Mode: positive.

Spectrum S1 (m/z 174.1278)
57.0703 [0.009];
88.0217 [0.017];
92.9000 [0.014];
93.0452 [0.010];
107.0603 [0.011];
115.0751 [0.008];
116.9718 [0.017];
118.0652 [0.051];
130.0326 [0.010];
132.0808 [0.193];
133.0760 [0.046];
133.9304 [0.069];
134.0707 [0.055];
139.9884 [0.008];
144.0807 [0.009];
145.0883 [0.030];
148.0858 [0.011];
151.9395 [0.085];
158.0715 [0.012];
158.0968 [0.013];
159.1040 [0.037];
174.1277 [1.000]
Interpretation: Tentatively 2,2,4-Trimethyl-1,2-dihydroquinoline, CC1=CC(C)(C)Nc2ccccc21 (C12H15N, [M+H]+). Retention 9.5 min.
Annotated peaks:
- 174.1277: C12H16N+ precursor
- 159.1040: C11H13N+•
- 158.0968: C11H12N+ (loss of CH4)
- 145.0883: C10H11N+•
- 144.0807: C10H10N+ (loss of C2H6)
- 132.0808: C9H10N+ (loss of C3H6)
- 118.0652: C8H8N+ (loss of C4H8)
- 57.0703: C4H9+
Candidates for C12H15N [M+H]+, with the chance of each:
- 2,2,4-Trimethyl-1,2-dihydroquinoline, CC1=CC(C)(C)Nc2ccccc21 0.62
- other 0.38

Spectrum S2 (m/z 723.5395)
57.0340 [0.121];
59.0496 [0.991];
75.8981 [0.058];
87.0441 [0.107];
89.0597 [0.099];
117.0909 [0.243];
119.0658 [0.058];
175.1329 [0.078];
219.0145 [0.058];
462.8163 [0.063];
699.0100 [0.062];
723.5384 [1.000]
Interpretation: Best ion formula, uncertain: C40H76NaO9+. This ion alone may not settle the call. Retention 9.5 min.
Annotated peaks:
- 723.5384: C40H76NaO9+ precursor
- 219.0145: C7H7O8+
- 175.1329: C9H19O3+
- 117.0909: C6H13O2+
- 87.0441: C4H7O2+
- 59.0496: C3H7O+
- 57.0340: C3H5O+

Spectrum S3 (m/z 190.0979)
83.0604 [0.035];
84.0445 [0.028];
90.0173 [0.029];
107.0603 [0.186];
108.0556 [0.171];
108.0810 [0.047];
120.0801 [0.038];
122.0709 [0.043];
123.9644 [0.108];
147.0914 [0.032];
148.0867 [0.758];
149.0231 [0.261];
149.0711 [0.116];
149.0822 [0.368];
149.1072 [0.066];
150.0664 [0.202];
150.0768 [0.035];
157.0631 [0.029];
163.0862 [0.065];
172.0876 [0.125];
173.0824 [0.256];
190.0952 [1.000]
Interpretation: Neutral losses: H2O to 172.0876, C2H2O to 148.0867. Fragments with one fitting formula: 149.0822 C7H9N4+, 148.0867 C8H10N3+, 122.0709 C6H8N3+, 108.0810 C7H10N+, 108.0556 C5H6N3+, 107.0603 C6H7N2+. Formula: undetermined. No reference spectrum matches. Retention 9.5 min.

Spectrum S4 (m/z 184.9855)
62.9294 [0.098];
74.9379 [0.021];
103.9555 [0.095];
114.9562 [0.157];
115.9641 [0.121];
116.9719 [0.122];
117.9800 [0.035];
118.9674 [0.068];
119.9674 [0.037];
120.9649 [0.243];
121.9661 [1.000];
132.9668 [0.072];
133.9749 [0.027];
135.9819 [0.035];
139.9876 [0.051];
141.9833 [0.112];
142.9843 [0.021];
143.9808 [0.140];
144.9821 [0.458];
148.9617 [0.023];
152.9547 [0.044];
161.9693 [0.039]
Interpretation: Likely inorganic or metal-containing ion. Retention 9.5 min.

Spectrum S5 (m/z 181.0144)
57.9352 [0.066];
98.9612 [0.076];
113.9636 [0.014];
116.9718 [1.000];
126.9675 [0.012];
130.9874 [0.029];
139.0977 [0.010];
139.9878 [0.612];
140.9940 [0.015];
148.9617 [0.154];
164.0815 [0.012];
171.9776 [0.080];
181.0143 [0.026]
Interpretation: Likely inorganic or metal-containing ion. Retention 9.5 min.

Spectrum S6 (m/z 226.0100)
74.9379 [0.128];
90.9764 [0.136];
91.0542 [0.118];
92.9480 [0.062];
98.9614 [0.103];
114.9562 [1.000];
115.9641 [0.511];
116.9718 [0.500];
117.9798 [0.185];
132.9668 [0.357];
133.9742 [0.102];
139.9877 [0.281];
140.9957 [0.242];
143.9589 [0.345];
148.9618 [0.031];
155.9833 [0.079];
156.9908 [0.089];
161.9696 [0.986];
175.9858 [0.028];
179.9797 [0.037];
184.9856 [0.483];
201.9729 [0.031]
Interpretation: Likely inorganic or metal-containing ion. Retention 9.5 min.

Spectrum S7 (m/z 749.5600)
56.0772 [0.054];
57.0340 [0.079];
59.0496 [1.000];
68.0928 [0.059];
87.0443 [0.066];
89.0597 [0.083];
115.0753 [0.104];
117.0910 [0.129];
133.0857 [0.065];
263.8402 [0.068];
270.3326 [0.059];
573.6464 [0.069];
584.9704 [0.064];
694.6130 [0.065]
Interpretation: Fragments with one fitting formula: 117.0910 C6H13O2+, 115.0753 C6H11O2+, 89.0597 C4H9O2+, 87.0443 C4H7O2+, 59.0496 C3H7O+, 57.0340 C3H5O+. Formula: undetermined. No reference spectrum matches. Retention 9.5 min.

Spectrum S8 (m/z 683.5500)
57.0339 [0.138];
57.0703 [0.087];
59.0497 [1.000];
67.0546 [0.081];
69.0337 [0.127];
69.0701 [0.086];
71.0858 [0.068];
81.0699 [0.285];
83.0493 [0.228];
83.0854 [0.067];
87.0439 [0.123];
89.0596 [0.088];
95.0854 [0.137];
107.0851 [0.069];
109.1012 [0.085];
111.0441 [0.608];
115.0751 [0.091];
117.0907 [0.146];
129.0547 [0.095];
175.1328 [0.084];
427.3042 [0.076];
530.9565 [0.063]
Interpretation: Fragments with one fitting formula: 129.0547 C6H9O3+, 111.0441 C6H7O2+, 109.1012 C8H13+, 107.0851 C8H11+, 95.0854 C7H11+, 89.0596 C4H9O2+, 87.0439 C4H7O2+, 83.0854 C6H11+, 83.0493 C5H7O+, 81.0699 C6H9+, 71.0858 C5H11+, 69.0701 C5H9+, 69.0337 C4H5O+, 67.0546 C5H7+, 59.0497 C3H7O+, 57.0703 C4H9+, 57.0339 C3H5O+. Formula: undetermined. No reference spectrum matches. Retention 9.5 min.

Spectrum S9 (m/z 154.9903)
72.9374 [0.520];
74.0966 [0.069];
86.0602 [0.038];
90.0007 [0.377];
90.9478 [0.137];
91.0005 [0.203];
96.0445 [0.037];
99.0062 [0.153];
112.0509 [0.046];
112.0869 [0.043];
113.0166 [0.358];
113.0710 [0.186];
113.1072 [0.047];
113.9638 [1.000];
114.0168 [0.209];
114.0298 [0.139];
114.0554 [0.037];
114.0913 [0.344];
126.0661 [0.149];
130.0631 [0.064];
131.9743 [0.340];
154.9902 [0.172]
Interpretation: Probably not a sample metabolite as such: iron adduct ion, FeC4H7N2O+. Retention 9.5 min.

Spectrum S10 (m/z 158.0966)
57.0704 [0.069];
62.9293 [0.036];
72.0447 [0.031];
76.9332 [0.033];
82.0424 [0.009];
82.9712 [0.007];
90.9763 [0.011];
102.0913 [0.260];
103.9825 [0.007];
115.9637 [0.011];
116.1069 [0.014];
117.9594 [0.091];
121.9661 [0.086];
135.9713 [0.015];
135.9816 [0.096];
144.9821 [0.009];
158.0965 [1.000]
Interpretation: Likely inorganic or metal-containing ion. This scan alone may not settle the call. Retention 9.5 min.

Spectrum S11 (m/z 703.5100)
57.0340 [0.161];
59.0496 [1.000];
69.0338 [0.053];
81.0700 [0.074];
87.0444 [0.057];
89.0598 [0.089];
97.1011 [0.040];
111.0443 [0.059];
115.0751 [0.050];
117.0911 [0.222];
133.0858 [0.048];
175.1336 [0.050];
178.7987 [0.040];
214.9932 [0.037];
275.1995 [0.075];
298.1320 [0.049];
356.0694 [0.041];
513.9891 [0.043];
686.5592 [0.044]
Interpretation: Best ion formula, uncertain: C40H72NaO8+. This ion alone may not settle the call. Retention 9.5 min.
Annotated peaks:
- 175.1336: C9H19O3+
- 117.0911: C6H13O2+
- 115.0751: C6H11O2+
- 111.0443: C6H7O2+
- 87.0444: C4H7O2+
- 81.0700: C6H9+
- 69.0338: C4H5O+
- 59.0496: C3H7O+
- 57.0340: C3H5O+

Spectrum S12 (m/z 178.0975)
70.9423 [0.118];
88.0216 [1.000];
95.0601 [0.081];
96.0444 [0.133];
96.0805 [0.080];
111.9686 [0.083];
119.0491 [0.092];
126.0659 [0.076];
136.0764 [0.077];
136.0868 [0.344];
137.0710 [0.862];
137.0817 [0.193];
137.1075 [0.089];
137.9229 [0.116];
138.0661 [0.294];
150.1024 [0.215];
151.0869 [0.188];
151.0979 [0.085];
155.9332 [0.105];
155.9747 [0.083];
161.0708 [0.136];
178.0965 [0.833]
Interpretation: Best ion formula, uncertain: C9H12N3O+. Retention 9.6 min.
Annotated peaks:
- 178.0965: C9H12N3O+ precursor
- 161.0708: C9H9N2O+ (loss of NH3)
- 151.0869: C8H11N2O+ (loss of HCN)
- 150.1024: C8H12N3+ (loss of CO)
- 138.0661: C6H8N3O+ (loss of C3H4)
- 137.0710: C7H9N2O+ (loss of C2H3N)
- 136.0868: C7H10N3+ (loss of C2H2O)
- 136.0764: C8H10NO+ (loss of CH2N2)
- 126.0659: C5H8N3O+ (loss of C4H4)
- 119.0491: C8H7O+ (loss of CH5N3)
- 96.0805: C6H10N+ (loss of C3H2N2O)
- 96.0444: C5H6NO+ (loss of C4H6N2)
- 95.0601: C5H7N2+ (loss of C4H5NO)

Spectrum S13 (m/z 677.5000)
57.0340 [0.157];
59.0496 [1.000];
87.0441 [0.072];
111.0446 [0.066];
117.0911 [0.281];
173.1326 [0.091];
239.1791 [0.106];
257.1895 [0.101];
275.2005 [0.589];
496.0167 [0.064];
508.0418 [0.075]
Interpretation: Formula candidates: C40H69O8+ (89% of fragment height). The first would be C40H68O8 as [M+H]+. Assuming C40H69O8+: fragments: 275.2005 C18H27O2+, 257.1895 C18H25O+, 239.1791 C18H23+, 173.1326 C13H17+, 117.0911 C6H13O2+, 111.0446 C6H7O2+, 87.0441 C4H7O2+, 59.0496 C3H7O+, 57.0340 C3H5O+. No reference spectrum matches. Retention 9.6 min.

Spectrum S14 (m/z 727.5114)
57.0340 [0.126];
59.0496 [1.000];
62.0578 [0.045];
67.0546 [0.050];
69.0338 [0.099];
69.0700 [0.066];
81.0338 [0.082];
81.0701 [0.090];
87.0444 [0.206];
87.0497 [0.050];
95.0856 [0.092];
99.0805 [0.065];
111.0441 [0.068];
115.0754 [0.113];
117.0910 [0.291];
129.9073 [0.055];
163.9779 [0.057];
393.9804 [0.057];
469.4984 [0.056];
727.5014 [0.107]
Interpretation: Fragments with one fitting formula: 117.0910 C6H13O2+, 115.0754 C6H11O2+, 111.0441 C6H7O2+, 99.0805 C6H11O+, 95.0856 C7H11+, 87.0444 C4H7O2+, 81.0701 C6H9+, 81.0338 C5H5O+, 69.0700 C5H9+, 69.0338 C4H5O+, 67.0546 C5H7+, 59.0496 C3H7O+, 57.0340 C3H5O+. Formula candidates: C39H71N2O10+ (82% of fragment height). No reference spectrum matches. Retention 9.6 min.

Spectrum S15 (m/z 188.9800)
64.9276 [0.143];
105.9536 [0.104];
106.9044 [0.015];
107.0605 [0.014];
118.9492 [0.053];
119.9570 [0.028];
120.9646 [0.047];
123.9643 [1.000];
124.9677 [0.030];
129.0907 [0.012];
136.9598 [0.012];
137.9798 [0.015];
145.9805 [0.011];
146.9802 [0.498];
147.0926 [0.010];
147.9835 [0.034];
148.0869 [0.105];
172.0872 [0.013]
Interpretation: Likely inorganic or metal-containing ion. Retention 9.6 min.

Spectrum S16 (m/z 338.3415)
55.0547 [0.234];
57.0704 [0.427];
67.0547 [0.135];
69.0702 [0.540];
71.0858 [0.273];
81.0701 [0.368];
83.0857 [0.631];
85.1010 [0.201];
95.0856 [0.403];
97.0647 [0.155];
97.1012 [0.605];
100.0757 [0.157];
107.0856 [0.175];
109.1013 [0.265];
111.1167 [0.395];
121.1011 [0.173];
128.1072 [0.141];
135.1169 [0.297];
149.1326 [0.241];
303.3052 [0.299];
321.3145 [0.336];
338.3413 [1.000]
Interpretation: Likely formula C22H43NO ([M+H]+, ion C22H44NO+). Likely class: Fatty Acyls. Retention 9.6 min.
Annotated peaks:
- 338.3413: C22H44NO+ precursor
- 321.3145: C22H41O+ (loss of NH3)
- 303.3052: C22H39+ (loss of H2O + NH3)
- 149.1326: C11H17+
- 135.1169: C10H15+
- 128.1072: C7H14NO+
- 121.1011: C9H13+
- 111.1167: C8H15+
- 109.1013: C8H13+
- 107.0856: C8H11+
- 100.0757: C5H10NO+
- 97.1012: C7H13+
- 97.0647: C6H9O+
- 95.0856: C7H11+
- 85.1010: C6H13+
- 83.0857: C6H11+
- 81.0701: C6H9+
- 71.0858: C5H11+
- 69.0702: C5H9+
- 67.0547: C5H7+
- 57.0704: C4H9+
- 55.0547: C4H7+

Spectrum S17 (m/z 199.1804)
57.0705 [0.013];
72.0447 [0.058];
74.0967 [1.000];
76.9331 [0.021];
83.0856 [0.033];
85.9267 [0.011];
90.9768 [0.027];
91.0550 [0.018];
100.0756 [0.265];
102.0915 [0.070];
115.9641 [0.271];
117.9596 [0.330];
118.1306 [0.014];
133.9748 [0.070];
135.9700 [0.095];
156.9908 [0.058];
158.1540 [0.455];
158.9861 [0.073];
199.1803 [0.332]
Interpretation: Best ion formula, uncertain: C11H23N2O+. Likely class: Organic carbonic acids and derivatives. Retention 9.6 min.
Annotated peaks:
- 199.1803: C11H23N2O+ precursor
- 158.1540: C9H20NO+ (loss of C2H3N)
- 102.0915: C5H12NO+ (loss of C6H11N)
- 100.0756: C5H10NO+ (loss of C6H13N)
- 74.0967: C4H12N+
- 72.0447: C3H6NO+

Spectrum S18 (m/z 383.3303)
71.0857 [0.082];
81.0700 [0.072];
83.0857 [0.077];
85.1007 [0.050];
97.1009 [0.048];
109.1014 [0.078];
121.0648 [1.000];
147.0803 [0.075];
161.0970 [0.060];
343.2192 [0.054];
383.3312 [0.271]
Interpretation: Best ion formula, uncertain: C27H43O+. This scan alone may not settle the call. Retention 9.6 min.
Annotated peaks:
- 383.3312: C27H43O+ precursor
- 161.0970: C11H13O+
- 147.0803: C10H11O+
- 121.0648: C8H9O+
- 109.1014: C8H13+
- 97.1009: C7H13+
- 85.1007: C6H13+
- 83.0857: C6H11+
- 81.0700: C6H9+
- 71.0857: C5H11+

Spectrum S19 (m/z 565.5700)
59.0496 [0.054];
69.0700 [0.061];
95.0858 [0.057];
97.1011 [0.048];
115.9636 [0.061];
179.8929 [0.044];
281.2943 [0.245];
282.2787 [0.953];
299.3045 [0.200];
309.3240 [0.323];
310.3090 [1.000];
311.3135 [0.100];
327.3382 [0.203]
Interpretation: The ion is C36H73N2O2+. Likely class: Fatty Acyls. Retention 9.6 min.
Annotated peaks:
- 327.3382: C20H43N2O+
- 299.3045: C18H39N2O+
- 282.2787: C18H36NO+
- 281.2943: C18H37N2+
- 97.1011: C7H13+
- 95.0858: C7H11+
- 69.0700: C5H9+
- 59.0496: C3H7O+

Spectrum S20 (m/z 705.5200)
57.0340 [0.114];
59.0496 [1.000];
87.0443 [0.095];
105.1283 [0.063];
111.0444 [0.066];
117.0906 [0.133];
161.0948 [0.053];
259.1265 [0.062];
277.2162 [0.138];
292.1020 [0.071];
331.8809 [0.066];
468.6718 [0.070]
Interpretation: Best ion formula, uncertain: C34H74NO13+. The selected precursor is its M+1 isotope peak. Retention 9.6 min.

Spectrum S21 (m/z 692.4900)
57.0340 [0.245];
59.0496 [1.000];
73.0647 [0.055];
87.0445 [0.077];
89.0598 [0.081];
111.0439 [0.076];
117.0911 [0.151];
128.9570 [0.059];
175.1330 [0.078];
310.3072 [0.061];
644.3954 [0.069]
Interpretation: Fragments with one fitting formula: 117.0911 C6H13O2+, 89.0598 C4H9O2+, 87.0445 C4H7O2+, 73.0647 C4H9O+, 59.0496 C3H7O+, 57.0340 C3H5O+. Formula candidates: C43H66NO6+ (81% of fragment height). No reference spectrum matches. Retention 9.6 min.

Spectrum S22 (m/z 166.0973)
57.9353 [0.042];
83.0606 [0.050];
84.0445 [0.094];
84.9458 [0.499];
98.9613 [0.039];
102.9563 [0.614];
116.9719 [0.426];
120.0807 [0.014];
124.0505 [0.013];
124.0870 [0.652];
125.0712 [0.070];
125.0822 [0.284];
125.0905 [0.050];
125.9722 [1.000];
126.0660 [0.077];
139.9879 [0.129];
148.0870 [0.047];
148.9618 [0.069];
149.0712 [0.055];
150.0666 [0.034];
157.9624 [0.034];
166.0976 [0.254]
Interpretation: The ion is C8H12N3O+. This scan alone may not settle the call. Some main peaks are unassigned, so the spectrum may be mixed. Retention 9.7 min.

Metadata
Species: Mus musculus
Instrument: Q Exactive
Study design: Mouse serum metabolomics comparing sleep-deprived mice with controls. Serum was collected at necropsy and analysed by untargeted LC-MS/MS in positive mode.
Material: serum
Treatment: control (no sleep deprivation)
Health: healthy
Strain: C57BL/6N
Extract: methanol-water (4:1)
Method: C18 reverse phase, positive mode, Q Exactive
Project: ONR Primary - plasma
Keywords: sleep, GNPS, plasma, metabolomics
Accession: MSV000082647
